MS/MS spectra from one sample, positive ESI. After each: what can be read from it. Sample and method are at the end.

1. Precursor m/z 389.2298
Strong (over 25%): 89.0596, 389.2303 [C23H33O5+ precursor]. Medium (5 to 25%): 85.0284 [C4H5O2+], 93.0698 [C7H9+], 133.0858. Weak (up to 5%): 67.0547 [C5H7+], 118.0862, 177.1119, 184.0729 [C9H12O4+•], 371.2264.
ID: Best ion formula, uncertain: C23H33O5+. A better scan would help confirm this. Retention 3.6 min.

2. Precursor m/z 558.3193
Strong (over 25%): 104.1069 [C5H14NO+], 184.0733 [C5H15NO4P+]. Medium (5 to 25%): 59.0496 [C3H7O+], 86.0965 [C5H12N+], 117.0911 [C6H13O2+], 540.3085 [C28H47NO7P+ (loss of H2O)]. Weak (up to 5%): 124.9997 [C2H6O4P+].
ID: Tentatively the lipid LPC 20:5;O (C28H48NO8P, [M+H]+). Retention 3.4 min.

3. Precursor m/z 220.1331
Strong (over 25%): 87.0441 [C4H7O2+], 90.9766, 174.0555. Medium (5 to 25%): 59.0496 [C3H7O+], 73.0287 [C3H5O2+], 79.0546 [C6H7+], 107.0494 [C7H7O+], 120.0810 [C8H10N+], 174.1281 [C12H16N+ (loss of CH2O2)], 205.1227.
ID: Likely formula C13H17NO2 ([M+H]+, ion C13H18NO2+). Retention 3.5 min.

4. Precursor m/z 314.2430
Strong (over 25%): 61.0400, 81.0700 [C6H9+], 93.0699 [C7H9+], 117.0698 [C9H9+], 131.0855 [C10H11+], 159.1169 [C12H15+], 177.1273, 191.1426 [C13H19O+], 252.1591, 269.1858 [C14H25N2O3+ (loss of C2H7N)].
ID: Best ion formula, uncertain: C16H32N3O3+. This ion alone may not settle the call. Retention 3.2 min.

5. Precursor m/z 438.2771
Strong (over 25%): 60.0812 [C3H10N+]. Medium (5 to 25%): 58.0656 [C3H8N+], 79.0544 [C6H7+], 91.0544 [C7H7+], 93.0699 [C7H9+], 105.0699 [C8H9+], 117.0700 [C9H9+], 129.0699 [C10H9+], 131.0856 [C10H11+], 438.2801 [C25H41ClNO3+ precursor].
ID: [M+H]+ of C25H40ClNO3; best candidate, uncertain: CC12CC(N3CCOCC3)C(O)CC1CCC1C2CCC2(C)C(C(=O)CCl)CCC12. Retention 3.2 min.

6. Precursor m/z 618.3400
Strong (over 25%): 104.1069 [C5H14NO+], 184.0733 [C5H15NO4P+]. Medium (5 to 25%): 86.0965 [C5H12N+], 125.0000 [C2H6O4P+].
ID: Likely formula C30H52NO10P ([M+H]+, ion C30H53NO10P+). Likely class: Glycerophospholipids. Retention 3.2 min.

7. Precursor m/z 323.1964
Strong (over 25%): 113.0597 [C6H9O2+]. Medium (5 to 25%): 166.0863 [C9H12NO2+], 178.0417, 278.1367. Weak (up to 5%): 72.0812 [C4H10N+].
ID: Best ion formula, uncertain: C17H27N2O4+. Retention 3.2 min.

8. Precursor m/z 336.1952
Strong (over 25%): 308.1638 [C20H22NO2+ (loss of C2H4)], 336.1954 [C22H26NO2+ precursor]. Weak (up to 5%): 80.9478, 178.0416, 213.0788, 309.1635.
ID: Best ion formula, uncertain: C22H26NO2+. Retention 3.4 min.

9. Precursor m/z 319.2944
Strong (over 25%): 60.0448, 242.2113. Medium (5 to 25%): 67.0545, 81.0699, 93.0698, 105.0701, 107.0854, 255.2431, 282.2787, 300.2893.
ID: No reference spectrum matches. Tentative formulas, best first: C17H39N2O3+ (78% of fragment height). Small ions: 107.0854 C8H11+, 105.0701 C8H9+, 93.0698 C7H9+, 81.0699 C6H9+, 67.0545 C5H7+, 60.0448 C2H6NO+. Retention 3.7 min.

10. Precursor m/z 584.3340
Strong (over 25%): 104.1069 [C5H14NO+], 184.0733 [C5H15NO4P+]. Medium (5 to 25%): 86.0964 [C5H12N+], 124.9998 [C2H6O4P+]. Weak (up to 5%): 60.0812 [C3H10N+], 566.3241 [C30H49NO7P+ (loss of H2O)].
ID: Tentatively the lipid LPC 22:6;O (C30H50NO8P, [M+H]+). Retention 3.8 min.

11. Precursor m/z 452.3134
Strong (over 25%): 104.1069 [C5H14NO+]. Medium (5 to 25%): 86.0964 [C5H12N+], 124.9998 [C2H6O4P+], 184.0732 [C5H15NO4P+], 452.3138 [C22H47NO6P+ precursor]. Weak (up to 5%): 60.0812 [C3H10N+].
ID: Likely formula C22H46NO6P ([M+H]+, ion C22H47NO6P+). Likely class: Glycerophospholipids. Retention 3.7 min.

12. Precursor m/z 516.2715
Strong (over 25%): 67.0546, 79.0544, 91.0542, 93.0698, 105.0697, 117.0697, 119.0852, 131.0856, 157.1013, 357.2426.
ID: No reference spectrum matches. Formula: undetermined. Small ions: 157.1013 C12H13+, 131.0856 C10H11+, 119.0852 C9H11+, 117.0697 C9H9+, 105.0697 C8H9+, 93.0698 C7H9+, 91.0542 C7H7+, 79.0544 C6H7+, 67.0546 C5H7+. Retention 3.5 min.

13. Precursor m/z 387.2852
Strong (over 25%): 57.0703 [C4H9+], 81.0700 [C6H9+], 82.0653 [C5H8N+], 89.0596, 93.0697 [C7H9+], 107.0854 [C8H11+], 119.0856 [C9H11+], 136.1123 [C9H14N+], 191.1794 [C14H23+], 322.2727.
ID: Best ion formula, uncertain: C20H39N2O5+. This ion alone may not settle the call. Retention 3.2 min.

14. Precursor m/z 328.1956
Strong (over 25%): 73.0287 [C3H5O2+], 89.0597 [C4H9O2+ (*CCOCCO)], 133.0859 [C6H13O3+ (*CCOCCOCCO)], 283.1748 [C12H27O7+ (loss of CH3NO)]. Medium (5 to 25%): 177.1124 [C8H17O4+ (*CCOCCOCCOCCO)]. Weak (up to 5%): 80.9478.
ID: [M+NH4]+ of C13H26O8, probably O=COCCOCCOCCOCCOCCOCCO. Likely class: Carboxylic acids and derivatives. Retention 3.5 min.
Candidates for C13H26O8 [M+NH4]+, with the chance of each: O=COCCOCCOCCOCCOCCOCCO (75%); something else (25%)

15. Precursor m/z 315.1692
Strong (over 25%): 120.0444 [C7H6NO+], 269.1282 [C16H17N2O2+ (loss of C2H6O)], 287.1389 [C16H19N2O3+ (loss of C2H4)], 315.1685 [C18H23N2O3+ precursor]. Medium (5 to 25%): 92.0495 [C6H6N+], 164.0702 [C9H10NO2+], 165.0784 [C9H11NO2+•], 240.0889 [C14H12N2O2+•], 241.0970 [C14H13N2O2+ (loss of C4H10O)], 272.1156 [C15H16N2O3+•].
ID: Best ion formula, uncertain: C18H23N2O3+. Retention 3.4 min.

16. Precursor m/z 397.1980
Strong (over 25%): 311.1608 [C18H24NaO3+ (loss of C4H6O2)], 397.1986 [C22H30NaO5+ precursor]. Weak (up to 5%): 184.0734, 312.1646.
ID: Best ion formula, uncertain: C22H30NaO5+. This ion alone may not settle the call. Retention 3.8 min.

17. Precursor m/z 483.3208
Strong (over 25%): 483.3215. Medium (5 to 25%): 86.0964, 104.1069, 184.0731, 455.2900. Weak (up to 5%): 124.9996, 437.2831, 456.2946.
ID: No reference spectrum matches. Formula: undetermined. Neutral losses: C2H4 to 455.2900. Small ions: 104.1069 C5H14NO+, 86.0964 C5H12N+. Retention 3.7 min.

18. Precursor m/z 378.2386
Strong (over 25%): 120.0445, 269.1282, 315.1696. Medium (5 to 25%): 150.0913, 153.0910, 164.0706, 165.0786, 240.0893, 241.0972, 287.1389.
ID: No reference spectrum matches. Formula: undetermined. Small ions: 150.0913 C9H12NO+. Retention 3.4 min.

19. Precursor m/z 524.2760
Strong (over 25%): 67.0545, 79.0543, 91.0541, 93.0698, 95.0853, 104.1067, 105.0696, 117.0695, 129.0698, 383.2587.
ID: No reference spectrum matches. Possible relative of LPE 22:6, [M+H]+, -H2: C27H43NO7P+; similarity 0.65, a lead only. Tentative formulas, best first: C27H43NO7P+ (100% of fragment height). Top candidate: [M+H]+ of C27H42NO7P. Assuming C27H43NO7P+: peaks explained: 383.2587 C25H35O3+, 129.0698 C10H9+, 117.0695 C9H9+, 105.0696 C8H9+, 104.1067 C5H14NO+, 95.0853 C7H11+, 93.0698 C7H9+, 91.0541 C7H7+, 79.0543 C6H7+, 67.0545 C5H7+. Neutral losses: C2H8NO4P to 383.2587. Retention 3.8 min.

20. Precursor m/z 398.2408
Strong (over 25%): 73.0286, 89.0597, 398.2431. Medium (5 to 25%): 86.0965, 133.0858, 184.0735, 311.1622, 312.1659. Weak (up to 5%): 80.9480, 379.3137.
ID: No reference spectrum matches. Formula: undetermined. Small ions: 133.0858 C6H13O3+, 89.0597 C4H9O2+, 86.0965 C5H12N+, 73.0286 C3H5O2+. Retention 3.8 min.

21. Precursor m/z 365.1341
Strong (over 25%): 120.0444 [C7H6NO+], 165.0786 [C9H11NO2+•], 337.1027 [C15H17N2O7+ (loss of C2H4)]. Medium (5 to 25%): 92.0493 [C6H6N+], 164.0710 [C9H10NO2+], 219.0772 [C11H11N2O3+], 319.0920 [C15H15N2O6+ (loss of C2H6O)]. Weak (up to 5%): 70.0653 [C4H8N+], 84.0810 [C5H10N+], 187.0498 [C10H7N2O2+].
ID: Likely formula C17H20N2O7 ([M+H]+, ion C17H21N2O7+). Retention 3.3 min.

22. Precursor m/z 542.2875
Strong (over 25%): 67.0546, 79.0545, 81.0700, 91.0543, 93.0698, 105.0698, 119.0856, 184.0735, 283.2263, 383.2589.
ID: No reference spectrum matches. Formula: undetermined. Small ions: 119.0856 C9H11+, 105.0698 C8H9+, 93.0698 C7H9+, 91.0543 C7H7+, 81.0700 C6H9+, 79.0545 C6H7+, 67.0546 C5H7+. Retention 3.4 min.

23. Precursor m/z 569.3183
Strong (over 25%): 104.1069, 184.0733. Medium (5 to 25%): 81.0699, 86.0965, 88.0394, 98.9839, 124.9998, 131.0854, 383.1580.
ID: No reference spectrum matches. Formula: undetermined. Small ions: 131.0854 C10H11+, 104.1069 C5H14NO+, 88.0394 C3H6NO2+, 86.0965 C5H12N+, 81.0699 C6H9+. Retention 3.5 min.

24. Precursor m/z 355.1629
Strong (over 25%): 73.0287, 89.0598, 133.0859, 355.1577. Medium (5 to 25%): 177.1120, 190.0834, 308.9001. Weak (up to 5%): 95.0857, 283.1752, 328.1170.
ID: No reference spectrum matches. Formula: undetermined. Small ions: 133.0859 C6H13O3+, 89.0598 C4H9O2+, 73.0287 C3H5O2+. Retention 3.4 min.

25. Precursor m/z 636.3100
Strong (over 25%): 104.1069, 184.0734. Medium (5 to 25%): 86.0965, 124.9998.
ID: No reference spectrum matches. Formula: undetermined. Small ions: 104.1069 C5H14NO+, 86.0965 C5H12N+. Retention 3.3 min.

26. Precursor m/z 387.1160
Strong (over 25%): 325.1157 [C16H18N2NaO4+ (loss of CH2O3)], 387.1167 [C17H20N2NaO7+ precursor]. Medium (5 to 25%): 87.0441 [C4H7O2+], 89.0598 [C4H9O2+], 287.1002 [C13H16N2NaO4+], 326.1187. Weak (up to 5%): 79.0544 [C6H7+], 105.0700 [C8H9+], 133.0859 [C6H13O3+], 184.0733 [C10H11NNaO+].
ID: Likely formula C17H20N2O7 ([M+Na]+, ion C17H20N2NaO7+). This ion alone may not settle the call. Retention 3.3 min.

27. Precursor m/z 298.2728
Strong (over 25%): 87.0441 [C4H7O2+], 280.2627 [C18H34NO+ (loss of H2O)]. Medium (5 to 25%): 67.0545 [C5H7+], 69.0702 [C5H9+], 81.0700 [C6H9+], 86.0603 [C4H8NO+], 91.0542 [C7H7+], 95.0854 [C7H11+], 109.1012 [C8H13+], 250.2521 [C17H32N+ (loss of CH4O2)].
ID: Likely formula C18H35NO2 ([M+H]+, ion C18H36NO2+). Retention 3.8 min.

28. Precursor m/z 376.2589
Strong (over 25%): 376.2593 [C21H34N3O3+ precursor]. Medium (5 to 25%): 57.0703 [C4H9+ (*C(C)(C)C)], 209.1288 [C11H17N2O2+], 293.1849 [C16H25N2O3+ (loss of C5H9N)], 302.1855 [C17H24N3O2+ (loss of C4H10O)]. Weak (up to 5%): 105.0698 [C8H9+], 184.0731, 218.1283 [C12H16N3O+], 275.1754 [C16H23N2O2+ (*c1cc(NC(=O)C(C)(C)C)cc(NC(=O)C(C)(C)C)c1)], 292.2007 [C16H26N3O2+ (*Nc1cc(NC(=O)C(C)(C)C)cc(NC(=O)C(C)(C)C)c1)].
ID: [M+H]+ of C21H33N3O3, probably CC(C)(C)C(=O)Nc1cc(NC(=O)C(C)(C)C)cc(NC(=O)C(C)(C)C)c1. Retention 3.7 min.
Candidates for C21H33N3O3 [M+H]+, with the chance of each: CC(C)(C)C(=O)Nc1cc(NC(=O)C(C)(C)C)cc(NC(=O)C(C)(C)C)c1 (73%); something else (27%)

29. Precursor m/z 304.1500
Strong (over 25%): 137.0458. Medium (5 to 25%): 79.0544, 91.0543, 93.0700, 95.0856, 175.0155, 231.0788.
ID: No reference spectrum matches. Formula: undetermined. Small ions: 137.0458 C5H5N4O+, 95.0856 C7H11+, 93.0700 C7H9+, 91.0543 C7H7+, 79.0544 C6H7+. Retention 3.2 min.

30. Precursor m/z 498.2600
Strong (over 25%): 79.0548 [C6H7+], 81.0704 [C6H9+], 91.0542 [C7H7+], 93.0696 [C7H9+], 95.0856 [C7H11+], 105.0703 [C8H9+], 117.0704 [C9H9+], 131.0862 [C10H11+], 138.0549 [C7H8NO2+], 357.2429 [C23H33O3+].
ID: Best ion formula, uncertain: C25H41NO7P+. Retention 3.2 min.

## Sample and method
Source given for the study: environmental samples
Instrument: Q Exactive
Preparation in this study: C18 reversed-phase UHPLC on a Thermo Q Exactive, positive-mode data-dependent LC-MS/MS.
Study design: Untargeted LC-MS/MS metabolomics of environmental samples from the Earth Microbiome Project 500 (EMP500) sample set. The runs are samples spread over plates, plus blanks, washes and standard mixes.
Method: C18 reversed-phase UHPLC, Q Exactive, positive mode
Title: EMP 500 Metabolomics
Accession: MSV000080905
